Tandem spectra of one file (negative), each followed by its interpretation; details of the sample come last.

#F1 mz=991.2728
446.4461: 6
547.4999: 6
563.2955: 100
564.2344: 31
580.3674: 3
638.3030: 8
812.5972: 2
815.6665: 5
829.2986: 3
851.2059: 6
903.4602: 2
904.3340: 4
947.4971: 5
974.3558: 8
Ion formula probably C45H51O25-. A better scan would help confirm this. RT = 45.8 min Energy setting: 35.

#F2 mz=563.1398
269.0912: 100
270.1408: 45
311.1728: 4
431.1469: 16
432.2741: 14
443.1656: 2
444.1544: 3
Ion formula probably C26H27O14-. A better scan would help confirm this. Much of the strong signal is not assigned to this ion. RT = 45.8 min Energy setting: 35.

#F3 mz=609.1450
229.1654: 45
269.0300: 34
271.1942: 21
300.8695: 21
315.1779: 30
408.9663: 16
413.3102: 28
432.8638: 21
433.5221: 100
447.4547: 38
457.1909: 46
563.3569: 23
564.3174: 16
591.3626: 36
Ion formula probably C27H29O16-. A better scan would help confirm this. Much of the strong signal is not assigned to this ion. RT = 45.9 min Energy setting: 35.

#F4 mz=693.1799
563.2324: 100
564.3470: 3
Tentative formulas, best first: C22H39N4O17P2- (69% of fragment height). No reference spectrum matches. RT = 45.9 min Energy setting: 35.

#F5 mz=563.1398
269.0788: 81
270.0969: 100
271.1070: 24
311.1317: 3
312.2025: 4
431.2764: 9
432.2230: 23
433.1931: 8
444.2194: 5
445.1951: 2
Composition C26H27O14-; not identified further. A better scan would help confirm this. Much of the strong signal is not assigned to this ion. RT = 45.9 min Energy setting: 35.

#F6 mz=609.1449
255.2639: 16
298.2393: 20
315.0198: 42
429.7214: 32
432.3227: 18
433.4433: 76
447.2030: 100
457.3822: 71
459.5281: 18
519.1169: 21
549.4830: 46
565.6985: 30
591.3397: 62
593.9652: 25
Ion formula probably C27H29O16-. Much of the strong signal is not assigned to this ion. RT = 46.0 min Energy setting: 35.

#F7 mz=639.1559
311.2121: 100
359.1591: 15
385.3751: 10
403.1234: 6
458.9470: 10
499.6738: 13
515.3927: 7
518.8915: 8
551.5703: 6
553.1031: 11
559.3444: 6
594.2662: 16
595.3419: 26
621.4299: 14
Ion formula probably C28H31O17-. A better scan would help confirm this. Much of the strong signal is not assigned to this ion. RT = 46.0 min Energy setting: 35.

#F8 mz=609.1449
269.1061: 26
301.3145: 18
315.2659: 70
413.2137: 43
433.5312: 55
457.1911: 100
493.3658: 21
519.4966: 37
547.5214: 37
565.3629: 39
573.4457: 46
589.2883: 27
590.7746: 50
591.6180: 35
Ion formula probably C27H29O16-. A better scan would help confirm this. Much of the strong signal is not assigned to this ion. RT = 46.0 min Energy setting: 35.

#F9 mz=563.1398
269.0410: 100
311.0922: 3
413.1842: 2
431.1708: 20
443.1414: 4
Composition C26H27O14-; not identified further. RT = 46.0 min Energy setting: 35.

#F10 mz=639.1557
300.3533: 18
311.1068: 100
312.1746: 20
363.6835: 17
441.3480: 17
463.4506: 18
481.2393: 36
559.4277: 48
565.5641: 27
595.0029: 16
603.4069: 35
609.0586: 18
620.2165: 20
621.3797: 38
Ion formula probably C28H31O17-. Much of the strong signal is not assigned to this ion. RT = 46.0 min Energy setting: 35.

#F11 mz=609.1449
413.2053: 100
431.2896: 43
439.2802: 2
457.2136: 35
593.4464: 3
Ion formula probably C27H29O16-. A better scan would help confirm this. Much of the strong signal is not assigned to this ion. RT = 46.0 min Energy setting: 35.

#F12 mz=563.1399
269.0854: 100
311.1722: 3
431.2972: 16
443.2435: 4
Composition C26H27O14-; not identified further. A better scan would help confirm this. RT = 46.0 min Energy setting: 35.

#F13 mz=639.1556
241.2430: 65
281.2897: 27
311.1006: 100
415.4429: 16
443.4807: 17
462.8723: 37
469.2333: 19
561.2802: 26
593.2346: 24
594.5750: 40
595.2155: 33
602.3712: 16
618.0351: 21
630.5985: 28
Ion formula probably C28H31O17-. A better scan would help confirm this. Much of the strong signal is not assigned to this ion. RT = 46.0 min Energy setting: 35.

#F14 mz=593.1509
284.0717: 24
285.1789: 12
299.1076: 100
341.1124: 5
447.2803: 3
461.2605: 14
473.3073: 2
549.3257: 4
Ion formula probably C27H29O15-. This ion alone may not settle the call. RT = 46.0 min Energy setting: 35.
Peaks: 299.1076: C21H15O2-

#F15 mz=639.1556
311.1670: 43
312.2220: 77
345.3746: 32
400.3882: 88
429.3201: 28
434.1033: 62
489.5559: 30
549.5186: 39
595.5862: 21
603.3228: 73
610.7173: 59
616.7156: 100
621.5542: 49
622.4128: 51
Ion formula probably C28H31O17-. This ion alone may not settle the call. Much of the strong signal is not assigned to this ion. RT = 46.0 min Energy setting: 35.

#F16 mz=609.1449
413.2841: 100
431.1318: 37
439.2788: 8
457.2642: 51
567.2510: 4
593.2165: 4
Ion formula probably C27H29O16-. Much of the strong signal is not assigned to this ion. RT = 46.1 min Energy setting: 35.

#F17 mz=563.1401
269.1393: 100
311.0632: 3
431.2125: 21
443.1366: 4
Ion formula probably C26H27O14-. RT = 46.1 min Energy setting: 35.
Peaks: 269.1393: C14H21O5-

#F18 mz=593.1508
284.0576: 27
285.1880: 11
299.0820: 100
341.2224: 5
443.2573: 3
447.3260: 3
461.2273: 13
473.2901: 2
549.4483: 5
Ion formula probably C27H29O15-. This ion alone may not settle the call. Much of the strong signal is not assigned to this ion. RT = 46.1 min Energy setting: 35.

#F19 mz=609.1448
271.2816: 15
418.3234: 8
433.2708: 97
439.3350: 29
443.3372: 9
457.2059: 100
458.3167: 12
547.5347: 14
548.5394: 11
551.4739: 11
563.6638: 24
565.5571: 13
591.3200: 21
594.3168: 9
Ion formula probably C27H29O16-. Much of the strong signal is not assigned to this ion. RT = 46.1 min Energy setting: 35.

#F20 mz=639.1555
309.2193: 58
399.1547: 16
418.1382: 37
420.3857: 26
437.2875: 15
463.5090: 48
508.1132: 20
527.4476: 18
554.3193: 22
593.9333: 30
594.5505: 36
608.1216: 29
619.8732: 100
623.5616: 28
Ion formula probably C28H31O17-. A better scan would help confirm this. Much of the strong signal is not assigned to this ion. RT = 46.1 min Energy setting: 35.

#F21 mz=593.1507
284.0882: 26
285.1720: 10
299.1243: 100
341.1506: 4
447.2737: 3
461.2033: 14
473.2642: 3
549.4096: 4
Ion formula probably C27H29O15-. This ion alone may not settle the call. Much of the strong signal is not assigned to this ion. RT = 46.1 min Energy setting: 35.

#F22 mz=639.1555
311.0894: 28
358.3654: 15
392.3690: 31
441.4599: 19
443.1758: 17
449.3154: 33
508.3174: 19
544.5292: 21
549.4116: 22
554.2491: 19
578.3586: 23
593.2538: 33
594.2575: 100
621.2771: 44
Ion formula probably C28H31O17-. Much of the strong signal is not assigned to this ion. RT = 46.1 min Energy setting: 35.

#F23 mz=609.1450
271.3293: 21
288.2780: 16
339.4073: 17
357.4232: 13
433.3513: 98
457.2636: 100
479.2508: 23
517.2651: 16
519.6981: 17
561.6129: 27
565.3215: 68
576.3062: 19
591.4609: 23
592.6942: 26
Ion formula probably C27H29O16-. Much of the strong signal is not assigned to this ion. RT = 46.1 min Energy setting: 35.

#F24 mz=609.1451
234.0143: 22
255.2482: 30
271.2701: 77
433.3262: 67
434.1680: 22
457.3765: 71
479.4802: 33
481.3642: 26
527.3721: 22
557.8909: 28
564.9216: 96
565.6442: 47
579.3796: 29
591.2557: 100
Ion formula probably C27H29O16-. Much of the strong signal is not assigned to this ion. RT = 46.2 min Energy setting: 35.

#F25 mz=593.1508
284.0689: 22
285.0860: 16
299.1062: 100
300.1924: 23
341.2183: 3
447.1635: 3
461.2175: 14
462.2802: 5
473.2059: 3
Ion formula probably C27H29O15-. This ion alone may not settle the call. RT = 46.2 min Energy setting: 35.

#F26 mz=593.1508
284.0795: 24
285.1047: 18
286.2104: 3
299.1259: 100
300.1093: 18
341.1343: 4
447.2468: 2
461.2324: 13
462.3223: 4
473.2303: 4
Ion formula probably C27H29O15-. This ion alone may not settle the call. RT = 46.2 min Energy setting: 35.

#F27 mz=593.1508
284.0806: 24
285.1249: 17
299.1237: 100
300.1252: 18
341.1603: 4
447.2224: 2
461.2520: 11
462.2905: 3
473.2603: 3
Ion formula probably C27H29O15-. This ion alone may not settle the call. Much of the strong signal is not assigned to this ion. RT = 46.2 min Energy setting: 35.

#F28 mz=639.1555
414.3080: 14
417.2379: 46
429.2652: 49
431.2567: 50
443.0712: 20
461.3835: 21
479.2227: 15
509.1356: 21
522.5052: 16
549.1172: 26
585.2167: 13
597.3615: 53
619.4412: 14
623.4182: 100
Ion formula probably C28H31O17-. A better scan would help confirm this. Much of the strong signal is not assigned to this ion. RT = 46.2 min Energy setting: 35.

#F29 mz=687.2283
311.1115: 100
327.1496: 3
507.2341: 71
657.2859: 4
Tentative formulas, best first: C38H41O8P2- (78% of fragment height). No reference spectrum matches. RT = 46.2 min Energy setting: 35.

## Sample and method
Listed for the study as a whole: Petroselinum crispum, blank sample
Mass spectrometer: LTQ-FT (Thermo Fisher Scientific)
Sample: treatment: cultivation shelf grown, 15N labeled; organism: Petroselinum crispum; tissue: root; cultivar: Paramount
Study: LC-MS analysis of parsley
